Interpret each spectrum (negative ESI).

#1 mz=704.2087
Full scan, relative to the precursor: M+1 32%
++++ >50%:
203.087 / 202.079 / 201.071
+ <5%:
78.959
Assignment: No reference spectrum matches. Ranked ion formulas (unconfirmed): C35H34N3O13- 0.15; C33H39NO14P- 0.12. tR 6.6 min. CE 40.

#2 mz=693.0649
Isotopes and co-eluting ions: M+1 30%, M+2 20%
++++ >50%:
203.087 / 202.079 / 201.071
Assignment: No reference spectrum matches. Ranked ion formulas (unconfirmed): C32H22O16P- 0.42. tR 6.6 min. CE 40.

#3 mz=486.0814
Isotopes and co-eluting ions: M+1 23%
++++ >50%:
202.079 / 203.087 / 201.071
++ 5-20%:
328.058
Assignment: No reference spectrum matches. Ranked ion formulas (unconfirmed): C26H16NO9- 0.21. tR 6.7 min. CE 40.

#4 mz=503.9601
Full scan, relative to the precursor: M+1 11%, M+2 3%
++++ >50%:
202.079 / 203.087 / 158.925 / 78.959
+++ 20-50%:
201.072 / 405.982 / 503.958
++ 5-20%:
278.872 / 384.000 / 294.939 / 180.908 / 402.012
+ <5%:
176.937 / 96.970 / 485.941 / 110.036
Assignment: Best ion formula, uncertain: C9H14N3NaO14P3-. Another ion of the same compound would help confirm this. tR 6.8 min. CE 40.

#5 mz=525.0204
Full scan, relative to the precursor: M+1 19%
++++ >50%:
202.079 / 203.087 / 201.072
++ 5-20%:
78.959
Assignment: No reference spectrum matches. No formula scored well. tR 6.9 min. CE 40.

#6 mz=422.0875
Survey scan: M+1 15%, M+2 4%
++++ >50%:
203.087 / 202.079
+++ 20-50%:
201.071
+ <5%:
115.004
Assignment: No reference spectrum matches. Ranked ion formulas (unconfirmed): C14H22N3O8P2- 0.10. tR 6.9 min. CE 40.

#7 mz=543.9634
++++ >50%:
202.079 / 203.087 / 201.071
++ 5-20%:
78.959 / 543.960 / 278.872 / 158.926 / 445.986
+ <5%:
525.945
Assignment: Best ion formula, uncertain: C10H14N5NaO14P3-. Another ion of the same compound would help confirm this. tR 7.0 min. CE 40.

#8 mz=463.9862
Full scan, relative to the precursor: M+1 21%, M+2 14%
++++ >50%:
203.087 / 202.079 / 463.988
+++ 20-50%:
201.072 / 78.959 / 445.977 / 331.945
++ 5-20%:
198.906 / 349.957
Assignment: Reads as copper adduct ion (CuC13H16NO12Na-). tR 7.2 min. CE 40.

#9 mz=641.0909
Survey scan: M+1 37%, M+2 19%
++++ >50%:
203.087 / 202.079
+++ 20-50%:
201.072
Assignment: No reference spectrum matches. Ranked ion formulas (unconfirmed): C37H23O7P2- 0.38; C27H26ClO16- 0.11. tR 7.7 min. CE 40.

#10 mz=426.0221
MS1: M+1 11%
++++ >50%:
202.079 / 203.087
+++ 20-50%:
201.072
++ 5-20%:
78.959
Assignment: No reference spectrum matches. Ranked ion formulas (unconfirmed): C16H13NO11P- 0.28. tR 7.7 min. CE 50.

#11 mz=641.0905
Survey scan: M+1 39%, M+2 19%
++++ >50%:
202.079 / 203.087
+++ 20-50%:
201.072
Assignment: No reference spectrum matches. Ranked ion formulas (unconfirmed): C20H27N4O16P2- 0.08. tR 9.1 min. CE 40.

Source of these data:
Instrument: Thermo Orbitrap Exploris 120
Preparation in this study: Colon (25 mg) homogenised in cold 80% methanol, dried, reconstituted; HILIC ( Premier ZHILIC) on Orbitrap Exploris 120, negative ESI, m/z 70-1050, pooled QC runs.
Sample: run type: pooled QC; chromatography: HILIC; Premier ZHILIC column (2.1 × 100 mm, 1.7 μm); material: Colon
Study: In Vivo Metabolic Flux Analysis of Glycolysis and the Pentose Phosphate Pathway Using U-¹³C-Glucose Stable Isotope Tracing
Repository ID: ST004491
